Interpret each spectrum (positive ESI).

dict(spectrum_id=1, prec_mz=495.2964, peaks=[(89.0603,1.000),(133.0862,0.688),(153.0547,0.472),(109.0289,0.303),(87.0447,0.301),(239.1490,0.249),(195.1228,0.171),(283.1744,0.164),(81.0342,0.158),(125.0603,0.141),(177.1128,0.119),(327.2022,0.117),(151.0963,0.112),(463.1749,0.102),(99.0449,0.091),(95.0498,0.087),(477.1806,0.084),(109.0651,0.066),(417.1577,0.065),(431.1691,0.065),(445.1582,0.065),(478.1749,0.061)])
Ion formula probably C28H39N4O4+. This spectrum alone may not be enough to confirm it. tR 5.3 min.
Peaks:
153.0547 C8H9O3+
151.0963 C6H15O4+
125.0603 C7H9O2+
109.0651 C7H9O+
109.0289 C6H5O2+
99.0449 C5H7O2+
95.0498 C6H7O+
87.0447 C4H7O2+
81.0342 C5H5O+

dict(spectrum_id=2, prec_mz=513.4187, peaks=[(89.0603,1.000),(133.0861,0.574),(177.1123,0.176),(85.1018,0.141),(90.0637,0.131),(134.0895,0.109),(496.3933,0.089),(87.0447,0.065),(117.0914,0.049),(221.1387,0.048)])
Ion formula probably C26H58NO8+. What was isolated is the M+1 isotope of that ion. tR 11.6 min.

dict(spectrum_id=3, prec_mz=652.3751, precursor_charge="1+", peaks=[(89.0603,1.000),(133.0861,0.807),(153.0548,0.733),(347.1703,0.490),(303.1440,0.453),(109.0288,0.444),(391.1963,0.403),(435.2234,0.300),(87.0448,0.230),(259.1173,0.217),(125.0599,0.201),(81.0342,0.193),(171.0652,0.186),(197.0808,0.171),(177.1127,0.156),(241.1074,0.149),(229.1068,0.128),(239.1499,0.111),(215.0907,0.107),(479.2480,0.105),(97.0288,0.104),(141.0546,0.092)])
By mass alone: 153.0548 C8H9O3+, 133.0861 C6H13O3+, 125.0599 C7H9O2+, 109.0288 C6H5O2+, 97.0288 C5H5O2+, 89.0603 C4H9O2+, 87.0448 C4H7O2+, 81.0342 C5H5O+. Often a marker: 133.0861 (polyethylene glycol unit), 89.0603 (polyethylene glycol unit); isomers are possible. tR 4.1 min.

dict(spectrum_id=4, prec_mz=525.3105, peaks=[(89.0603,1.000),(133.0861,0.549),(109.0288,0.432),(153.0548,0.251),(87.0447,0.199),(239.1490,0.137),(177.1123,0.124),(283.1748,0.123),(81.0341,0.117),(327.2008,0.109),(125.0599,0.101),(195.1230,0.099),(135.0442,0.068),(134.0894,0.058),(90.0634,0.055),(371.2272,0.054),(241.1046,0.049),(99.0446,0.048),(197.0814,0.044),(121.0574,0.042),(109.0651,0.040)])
By mass alone: 153.0548 C8H9O3+, 133.0861 C6H13O3+, 125.0599 C7H9O2+, 109.0288 C6H5O2+, 89.0603 C4H9O2+, 87.0447 C4H7O2+, 81.0341 C5H5O+. Often a marker: 133.0861 (polyethylene glycol unit), 89.0603 (polyethylene glycol unit); isomers are possible. tR 5.2 min.

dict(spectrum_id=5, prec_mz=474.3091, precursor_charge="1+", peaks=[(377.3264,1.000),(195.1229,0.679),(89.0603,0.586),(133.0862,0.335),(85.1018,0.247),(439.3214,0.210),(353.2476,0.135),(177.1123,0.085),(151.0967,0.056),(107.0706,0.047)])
Tentatively CCCCCCCCCCCCCOCCOCCOCCOCCOS(=O)(=O)O or a related isomer (C21H44O8S, [M+NH4]+). tR 11.1 min.
Peaks:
377.3264 C21H45O5+ (H3NO3S lost)
195.1229 C8H19O5+
177.1123 C8H17O4+
151.0967 C6H15O4+
133.0862 C6H13O3+
107.0706 C4H11O3+
89.0603 C4H9O2+
85.1018 C6H13+
Chance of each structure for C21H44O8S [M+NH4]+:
CCCCCCCCCCCCCOCCOCCOCCOCCOS(=O)(=O)O 0.62
not listed 0.38

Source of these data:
Source given for the study: environmental samples
Mass spectrometer: Q Exactive
Preparation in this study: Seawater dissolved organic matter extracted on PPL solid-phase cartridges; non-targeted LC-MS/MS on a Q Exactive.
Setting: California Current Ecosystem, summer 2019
Extract: PPL solid-phase extraction
Material: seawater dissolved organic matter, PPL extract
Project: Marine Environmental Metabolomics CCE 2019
